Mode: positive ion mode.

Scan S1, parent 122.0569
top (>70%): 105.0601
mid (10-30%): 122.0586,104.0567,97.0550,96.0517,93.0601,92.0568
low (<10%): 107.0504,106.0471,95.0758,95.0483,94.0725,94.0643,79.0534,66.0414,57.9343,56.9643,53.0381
Best ion formula, uncertain: C5H9NNaO+. May be an in-source fragment. Some main peaks are unassigned, so the spectrum may be mixed. Retention 5.1 min.

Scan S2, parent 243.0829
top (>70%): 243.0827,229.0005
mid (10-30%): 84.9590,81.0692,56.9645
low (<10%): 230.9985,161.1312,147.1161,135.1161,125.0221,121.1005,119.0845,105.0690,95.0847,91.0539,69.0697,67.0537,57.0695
Low-mass fragments fit 119.0845 C9H11+, 105.0690 C8H9+, 81.0692 C6H9+, 69.0697 C5H9+, 67.0537 C5H7+, 57.0695 C4H9+. No confident formula. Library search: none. Retention 5.1 min.

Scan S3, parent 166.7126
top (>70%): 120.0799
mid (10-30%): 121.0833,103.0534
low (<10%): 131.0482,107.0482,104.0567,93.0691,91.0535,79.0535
No confident formula. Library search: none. Retention 5.1 min.

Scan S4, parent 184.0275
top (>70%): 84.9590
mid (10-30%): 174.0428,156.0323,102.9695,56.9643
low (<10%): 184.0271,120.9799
Likely inorganic or metal-containing ion. (p = 0.80). Retention 5.1 min.

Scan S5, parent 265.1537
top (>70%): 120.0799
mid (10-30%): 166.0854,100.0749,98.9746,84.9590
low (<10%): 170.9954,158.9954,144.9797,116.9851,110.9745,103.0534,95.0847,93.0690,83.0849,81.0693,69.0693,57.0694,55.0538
C14H21N2O3+; most likely C14H20N2O3 as [M+H]+. No structure assigned. Likely class: Carboxylic acids and derivatives. (p = 0.84). Retention 5.1 min.
Annotated peaks: m/z 55.0538 C4H7+ | m/z 57.0694 C4H9+ | m/z 69.0693 C5H9+ (loss of C9H12N2O3) | m/z 81.0693 C6H9+ (loss of C8H12N2O3) | m/z 83.0849 C6H11+ (loss of C8H10N2O3) | m/z 93.0690 C7H9+ (loss of C7H12N2O3) | m/z 95.0847 C7H11+ (loss of C7H10N2O3) | m/z 100.0749 C5H10NO+ (loss of C9H11NO2) | m/z 103.0534 C8H7+ (loss of C6H14N2O3) | m/z 120.0799 C8H10N+ (loss of C6H11NO3) | m/z 166.0854 C9H12NO2+ (loss of C5H9NO)
Structure candidates for C14H20N2O3 [M+H]+, most likely first: 2-(5-aminopentanoylamino)-3-phenylpropanoic acid, NCCCCC(=O)NC(Cc1ccccc1)C(=O)O (0.31) | 2-(4-aminopentanoylamino)-3-phenylpropanoic acid, CC(N)CCC(=O)NC(Cc1ccccc1)C(=O)O (0.04) | 2-(butan-2-ylcarbamoylamino)-3-phenylpropanoic acid, CCC(C)NC(=O)NC(Cc1ccccc1)C(=O)O (0.04) | none of these (0.61)

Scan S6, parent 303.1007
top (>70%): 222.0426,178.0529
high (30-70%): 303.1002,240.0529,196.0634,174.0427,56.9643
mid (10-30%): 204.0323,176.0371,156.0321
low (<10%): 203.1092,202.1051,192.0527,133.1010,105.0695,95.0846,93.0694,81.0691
Probably not a sample metabolite as such: calcium adduct ion, CaC14H19N2O3+. (p = 0.52). Retention 5.1 min.

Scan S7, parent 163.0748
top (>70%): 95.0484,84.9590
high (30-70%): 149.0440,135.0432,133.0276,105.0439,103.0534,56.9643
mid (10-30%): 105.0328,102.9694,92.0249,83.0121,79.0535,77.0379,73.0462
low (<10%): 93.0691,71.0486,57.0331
Ion formula C10H11O2+; adduct and structure open. (p = 1.00). Retention 5.1 min.
Annotated peaks: m/z 57.0331 C3H5O+ (loss of C7H6O) | m/z 71.0486 C4H7O+ (loss of C6H4O) | m/z 77.0379 C6H5+ (loss of C4H6O2) | m/z 79.0535 C6H7+ (loss of C4H4O2) | m/z 83.0121 C4H3O2+ (loss of C6H8) | m/z 92.0249 C6H4O+• | m/z 93.0691 C7H9+ (loss of C3H2O2) | m/z 95.0484 C6H7O+ (loss of C4H4O) | m/z 103.0534 C8H7+ (loss of C2H4O2) | m/z 105.0328 C7H5O+ (loss of C3H6O) | m/z 133.0276 C8H5O2+ (loss of C2H6) | m/z 135.0432 C8H7O2+ (loss of C2H4)
Structure candidates, most likely first: Allyl benzoate, C=CCOC(=O)c1ccccc1 as [M+H]+ (0.08) | Ethyl 2-methoxybenzoate, CCOC(=O)c1ccccc1OC as [M+H-H2O]+ (0.06) | none of these (0.86)

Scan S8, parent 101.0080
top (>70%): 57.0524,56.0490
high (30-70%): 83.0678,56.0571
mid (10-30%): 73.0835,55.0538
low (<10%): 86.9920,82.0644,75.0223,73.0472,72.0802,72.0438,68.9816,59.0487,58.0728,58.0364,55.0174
Probably not a sample metabolite as such: magnesium adduct ion, MgC2H5O3+. This scan alone may not settle the call. (p = 0.95). Retention 5.1 min.

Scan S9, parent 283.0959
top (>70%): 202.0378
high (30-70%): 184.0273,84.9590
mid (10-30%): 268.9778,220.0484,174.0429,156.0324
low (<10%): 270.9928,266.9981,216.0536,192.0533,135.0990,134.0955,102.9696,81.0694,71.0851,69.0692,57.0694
Probably not a sample metabolite as such: calcium adduct ion, CaC11H19N2O4+. (p = 0.77). Retention 5.1 min.

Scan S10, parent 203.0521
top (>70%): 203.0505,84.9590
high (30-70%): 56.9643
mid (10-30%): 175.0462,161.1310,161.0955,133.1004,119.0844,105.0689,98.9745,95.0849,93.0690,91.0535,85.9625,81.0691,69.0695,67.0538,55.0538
Best ion formula, uncertain: C6H12NaO6+. The call may need more than this one scan. Some main peaks are unassigned, so the spectrum may be mixed. Retention 5.1 min.

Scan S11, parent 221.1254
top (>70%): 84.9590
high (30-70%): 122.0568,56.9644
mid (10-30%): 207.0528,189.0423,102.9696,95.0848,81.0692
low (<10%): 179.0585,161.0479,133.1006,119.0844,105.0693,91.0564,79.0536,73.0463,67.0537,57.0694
Best ion formula, uncertain: C10H18N2NaO2+. Some main peaks are unassigned, so the spectrum may be mixed. Retention 5.1 min.

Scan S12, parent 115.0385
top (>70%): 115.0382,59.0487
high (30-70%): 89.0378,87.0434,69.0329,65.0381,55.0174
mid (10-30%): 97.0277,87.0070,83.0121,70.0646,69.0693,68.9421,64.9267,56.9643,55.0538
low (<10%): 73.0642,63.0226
Losses from the precursor: H2O to 97.0277, CO to 87.0434, CH2O2 to 69.0329, C2H4O2 to 55.0174. Low-mass fragments fit 97.0277 C5H5O2+, 87.0434 C4H7O2+, 87.0070 C3H3O3+, 83.0121 C4H3O2+, 69.0329 C4H5O+, 65.0381 C5H5+, 63.0226 C5H3+, 59.0487 C3H7O+, 55.0538 C4H7+, 55.0174 C3H3O+. No confident formula. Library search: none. Retention 5.1 min.

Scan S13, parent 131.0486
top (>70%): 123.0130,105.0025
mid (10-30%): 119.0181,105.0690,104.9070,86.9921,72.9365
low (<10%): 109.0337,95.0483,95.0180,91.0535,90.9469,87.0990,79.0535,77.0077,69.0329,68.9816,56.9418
Ion formula C9H7O+; adduct and structure open. This scan alone may not settle the call. Some main peaks are unassigned, so the spectrum may be mixed. Retention 5.1 min.

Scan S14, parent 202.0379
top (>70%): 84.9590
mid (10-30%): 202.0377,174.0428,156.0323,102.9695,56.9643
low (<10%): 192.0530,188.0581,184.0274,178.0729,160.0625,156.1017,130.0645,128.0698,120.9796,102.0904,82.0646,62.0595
Probably not a sample metabolite as such: calcium adduct ion, CaC6H12NO4+. (p = 0.93). Retention 5.1 min.

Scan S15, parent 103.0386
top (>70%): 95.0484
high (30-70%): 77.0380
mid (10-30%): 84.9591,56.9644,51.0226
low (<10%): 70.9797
Low-mass fragments fit 51.0226 C4H3+. No confident formula. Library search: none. Retention 5.1 min.

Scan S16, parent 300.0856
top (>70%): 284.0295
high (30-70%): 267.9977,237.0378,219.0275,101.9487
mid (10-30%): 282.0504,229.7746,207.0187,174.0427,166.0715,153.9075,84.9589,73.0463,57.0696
Low-mass fragments fit 166.0715 C6H8N5O+, 57.0696 C4H9+. No confident formula. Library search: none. Retention 5.1 min.

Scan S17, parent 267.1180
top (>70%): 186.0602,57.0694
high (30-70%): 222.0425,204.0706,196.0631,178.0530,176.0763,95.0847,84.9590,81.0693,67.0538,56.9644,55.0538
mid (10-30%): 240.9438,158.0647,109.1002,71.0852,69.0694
Low-mass fragments fit 109.1002 C8H13+, 95.0847 C7H11+, 81.0693 C6H9+, 71.0852 C5H11+, 69.0694 C5H9+, 67.0538 C5H7+, 57.0694 C4H9+, 55.0538 C4H7+. No confident formula. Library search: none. Retention 5.1 min.

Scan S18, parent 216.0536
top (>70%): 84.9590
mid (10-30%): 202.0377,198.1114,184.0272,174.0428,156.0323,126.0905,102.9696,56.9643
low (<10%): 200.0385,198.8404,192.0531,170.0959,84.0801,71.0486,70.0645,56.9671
Probably not a sample metabolite as such: calcium adduct ion, CaC7H14NO4+. (p = 0.63). Retention 5.1 min.

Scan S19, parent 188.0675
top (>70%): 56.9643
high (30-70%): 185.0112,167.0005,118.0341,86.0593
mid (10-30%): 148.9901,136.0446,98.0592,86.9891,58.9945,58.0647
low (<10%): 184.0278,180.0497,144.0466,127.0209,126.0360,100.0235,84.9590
Ion formula C9H11NNaO2+; adduct and structure open. This ion alone may not settle the call. Some main peaks are unassigned, so the spectrum may be mixed. Retention 5.1 min.

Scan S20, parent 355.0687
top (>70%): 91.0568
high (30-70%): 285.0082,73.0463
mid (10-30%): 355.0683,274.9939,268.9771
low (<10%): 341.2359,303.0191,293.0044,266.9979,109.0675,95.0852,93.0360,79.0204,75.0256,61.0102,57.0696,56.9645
Likely siloxane background ion. (p = 0.95). Retention 5.1 min.

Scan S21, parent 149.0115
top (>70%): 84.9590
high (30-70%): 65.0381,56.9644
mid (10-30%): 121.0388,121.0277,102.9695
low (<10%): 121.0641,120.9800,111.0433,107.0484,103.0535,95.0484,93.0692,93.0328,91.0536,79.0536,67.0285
Losses from the precursor: C2H6O to 102.9695. No confident formula. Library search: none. Retention 5.1 min.

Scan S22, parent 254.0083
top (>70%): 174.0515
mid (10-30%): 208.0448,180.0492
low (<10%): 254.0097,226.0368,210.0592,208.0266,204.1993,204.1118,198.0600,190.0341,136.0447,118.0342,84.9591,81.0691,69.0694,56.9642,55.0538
Best ion formula, uncertain: C8H9NNaO5S+. (p = 0.56). Retention 5.1 min.
Annotated peaks: m/z 55.0538 C4H7+ (loss of C4H2NNaO5S) | m/z 69.0694 C5H9+ (loss of C3NNaO5S) | m/z 81.0691 C6H9+ (loss of C2NNaO5S) | m/z 174.0515 C8H9NNaO2+ (loss of SO3) | m/z 254.0097 precursor

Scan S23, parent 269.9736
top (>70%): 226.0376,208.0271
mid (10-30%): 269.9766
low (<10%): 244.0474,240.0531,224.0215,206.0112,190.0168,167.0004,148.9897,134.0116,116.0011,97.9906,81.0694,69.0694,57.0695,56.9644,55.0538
Likely metal adduct ion. (p = 0.67). Retention 5.1 min.

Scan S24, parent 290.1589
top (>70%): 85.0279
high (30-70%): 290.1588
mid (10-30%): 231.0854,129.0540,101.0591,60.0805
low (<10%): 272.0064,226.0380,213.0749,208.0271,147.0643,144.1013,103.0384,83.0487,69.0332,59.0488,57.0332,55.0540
Tentatively the lipid CAR 6:1;O2 (C13H23NO6, [M+H]+). (p = 0.76). Retention 5.1 min.
Annotated peaks: m/z 55.0540 C4H7+ | m/z 57.0332 C3H5O+ | m/z 60.0805 C3H10N+ | m/z 85.0279 C4H5O2+ | m/z 101.0591 C5H9O2+ (loss of C8H15NO4) | m/z 103.0384 C4H7O3+ (loss of C9H17NO3) | m/z 129.0540 C6H9O3+ (loss of C7H15NO3) | m/z 144.1013 C7H14NO2+ (loss of C6H10O4) | m/z 213.0749 C10H13O5+ (loss of C3H11NO) | m/z 231.0854 C10H15O6+ (loss of C3H9N) | m/z 290.1588 precursor

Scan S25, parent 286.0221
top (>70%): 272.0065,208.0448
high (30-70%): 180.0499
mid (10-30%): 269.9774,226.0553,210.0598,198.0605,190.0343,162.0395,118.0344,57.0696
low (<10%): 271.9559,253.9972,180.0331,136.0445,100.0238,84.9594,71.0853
Low-mass fragments fit 162.0395 C6H4N5O+, 57.0696 C4H9+. No confident formula. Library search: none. Retention 5.1 min.

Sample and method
Organism or sample type: Homo sapiens
Mass spectrometer: Orbitrap Fusion Lumos
Sample metadata: method: C18 HSS T3, positive mode; material: plasma (NIST RM 8231 suite); extract: cold ethanol protein precipitation; group: suite 2 material A
Title: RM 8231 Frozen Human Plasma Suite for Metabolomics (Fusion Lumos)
